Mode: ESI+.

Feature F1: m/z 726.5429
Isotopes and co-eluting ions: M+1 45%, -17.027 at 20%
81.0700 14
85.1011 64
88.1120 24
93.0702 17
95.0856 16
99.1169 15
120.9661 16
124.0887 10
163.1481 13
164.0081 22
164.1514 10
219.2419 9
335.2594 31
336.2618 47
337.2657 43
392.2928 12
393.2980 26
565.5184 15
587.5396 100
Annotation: Likely the lipid PE O-36:4 (C41H76NO7P, [M+H]+). (p = 0.87). Observed at 14.5 min. CE 30.
Assigned peaks: 81.0700 C6H9+ | 85.1011 C6H13+ | 88.1120 C5H14N+ | 93.0702 C7H9+ | 95.0856 C7H11+ | 99.1169 C7H15+ | 163.1481 C12H19+ | 335.2594 C24H33N+• | 392.2928 C20H43NO4P+ | 393.2980 C24H41O4+ | 565.5184 C36H69O4+ | 587.5396 C39H71O3+

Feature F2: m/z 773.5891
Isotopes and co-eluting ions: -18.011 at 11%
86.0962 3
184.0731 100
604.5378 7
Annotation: Likely the lipid PE 38:2 (C43H82NO8P, [M+H]+). What was isolated is the M+1 isotope of that ion. (p = 0.90). Observed at 14.5 min. CE 30.

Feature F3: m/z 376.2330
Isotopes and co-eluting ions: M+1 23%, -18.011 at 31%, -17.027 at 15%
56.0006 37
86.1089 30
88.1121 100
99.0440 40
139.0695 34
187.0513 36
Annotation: Tentative composition C18H34NO7+. This scan alone may not settle the call. (p = 0.83). Observed at 14.5 min. CE 30.
Assigned peaks: 88.1121 C5H14N+ | 99.0440 C5H7O2+

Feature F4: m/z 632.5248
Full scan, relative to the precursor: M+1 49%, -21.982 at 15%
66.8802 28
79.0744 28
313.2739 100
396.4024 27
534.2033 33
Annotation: Tentative composition C39H70NO5+. Observed at 14.5 min. CE 30.

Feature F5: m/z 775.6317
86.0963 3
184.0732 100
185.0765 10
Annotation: Likely the lipid SM 38:1;O3 (C43H88N2O7P, [M]+). (p = 0.85) The spectrum may be mixed. Observed at 14.5 min. CE 30.
Assigned peaks: 184.0732 C5H15NO4P+

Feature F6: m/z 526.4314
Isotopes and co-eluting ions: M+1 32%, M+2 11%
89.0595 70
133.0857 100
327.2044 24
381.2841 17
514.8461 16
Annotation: Tentative composition C27H60NO8+. (p = 0.58). Observed at 14.5 min. CE 30.
Assigned peaks: 381.2841 C19H41O7+

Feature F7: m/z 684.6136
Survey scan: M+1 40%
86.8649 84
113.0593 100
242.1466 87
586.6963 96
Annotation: Tentative composition C41H82NO6+. This scan alone may not settle the call. Much of the strong signal is not assigned to this ion. Observed at 14.4 min. CE 30.

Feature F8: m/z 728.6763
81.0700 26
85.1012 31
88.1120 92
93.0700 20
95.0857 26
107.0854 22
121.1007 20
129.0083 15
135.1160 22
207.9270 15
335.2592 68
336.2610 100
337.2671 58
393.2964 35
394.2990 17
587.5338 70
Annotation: Fragments with one fitting formula: 121.1007 C9H13+, 107.0854 C8H11+, 95.0857 C7H11+, 93.0700 C7H9+, 88.1120 C5H14N+, 85.1012 C6H13+, 81.0700 C6H9+. The spectrum may be mixed. Observed at 14.5 min. CE 30.

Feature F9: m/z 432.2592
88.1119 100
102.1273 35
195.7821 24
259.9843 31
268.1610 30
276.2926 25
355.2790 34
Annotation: Fragments with one fitting formula: 102.1273 C6H16N+, 88.1119 C5H14N+. The spectrum may be mixed. Observed at 14.5 min. CE 30.

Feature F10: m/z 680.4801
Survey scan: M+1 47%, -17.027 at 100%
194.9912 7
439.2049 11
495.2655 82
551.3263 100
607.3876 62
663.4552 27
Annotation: [M+NH4]+ of C42H63O4P, probably Tris(2,4-di-tert-butylphenyl)phosphate, CC(C)(C)c1ccc(OP(=O)(Oc2ccc(C(C)(C)C)cc2C(C)(C)C)Oc2ccc(C(C)(C)C)cc2C(C)(C)C)c(C(C)(C)C)c1. Class: Organic phosphoric acids and derivatives. (p = 0.71). Observed at 14.5 min. CE 30.
Assigned peaks: 495.2655 C30H40O4P+ | 551.3263 C34H48O4P+
Chance of each structure for C42H63O4P [M+NH4]+: Tris(2,4-di-tert-butylphenyl)phosphate, CC(C)(C)c1ccc(OP(=O)(Oc2ccc(C(C)(C)C)cc2C(C)(C)C)Oc2ccc(C(C)(C)C)cc2C(C)(C)C)c(C(C)(C)C)c1, p=0.71 | tris(3,5-ditert-butylphenyl) phosphate, CC(C)(C)c1cc(OP(=O)(Oc2cc(C(C)(C)C)cc(C(C)(C)C)c2)Oc2cc(C(C)(C)C)cc(C(C)(C)C)c2)cc(C(C)(C)C)c1, p=0.04 | not listed, p=0.25

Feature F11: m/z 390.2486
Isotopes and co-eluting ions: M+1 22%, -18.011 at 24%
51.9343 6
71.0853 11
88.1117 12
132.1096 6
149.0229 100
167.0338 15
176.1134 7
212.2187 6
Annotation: Fragments with one fitting formula: 88.1117 C5H14N+, 71.0853 C5H11+. Observed at 14.5 min. CE 30.

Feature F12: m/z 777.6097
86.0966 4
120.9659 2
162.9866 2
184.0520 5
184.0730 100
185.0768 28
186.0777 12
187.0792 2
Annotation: Tentative composition C42H86N2O8P+. This ion alone may not settle the call. (p = 0.88) The spectrum may be mixed. Observed at 14.5 min. CE 30.
Assigned peaks: 184.0730 C5H15NO4P+

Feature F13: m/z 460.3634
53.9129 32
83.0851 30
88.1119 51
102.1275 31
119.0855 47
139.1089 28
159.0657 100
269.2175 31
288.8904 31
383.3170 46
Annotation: The ion is C25H50NO6+. Class: Glycerolipids. This scan alone may not settle the call. (p = 0.95) The spectrum may be mixed. Observed at 14.5 min. CE 30.
Assigned peaks: 83.0851 C6H11+ | 119.0855 C9H11+ | 159.0657 C7H11O4+

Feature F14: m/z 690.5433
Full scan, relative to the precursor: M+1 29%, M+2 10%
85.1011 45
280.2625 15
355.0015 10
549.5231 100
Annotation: Tentative composition C38H77NO7P+. (p = 0.66). Observed at 14.5 min. CE 30.
Assigned peaks: 85.1011 C6H13+ | 280.2625 C18H34NO+ | 549.5231 C36H69O3+

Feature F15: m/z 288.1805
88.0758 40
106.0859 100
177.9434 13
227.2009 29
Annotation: Tentative composition C14H26NO5+. This scan alone may not settle the call. (p = 0.75) The spectrum may be mixed. Observed at 14.5 min. CE 30.
Assigned peaks: 88.0758 C4H10NO+ | 106.0859 C4H12NO2+

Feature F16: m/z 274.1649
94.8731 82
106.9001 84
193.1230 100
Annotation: The ion is C13H24NO5+. This scan alone may not settle the call. The spectrum may be mixed. Observed at 14.4 min. CE 30.

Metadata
Source: Caenorhabditis elegans
Mass spectrometer: Thermo Orbitrap ID-X Tribrid
Run details: medium: NGM plates with OP50, 51 mM NaCl; genotype: osm-8(dr170) ptr-23(dr180) double mutant; method: positive mode lipidomics, C18; time: day 1 adult; material: whole worms (day 1 adults); sample source: C.Elegans tissue
Study: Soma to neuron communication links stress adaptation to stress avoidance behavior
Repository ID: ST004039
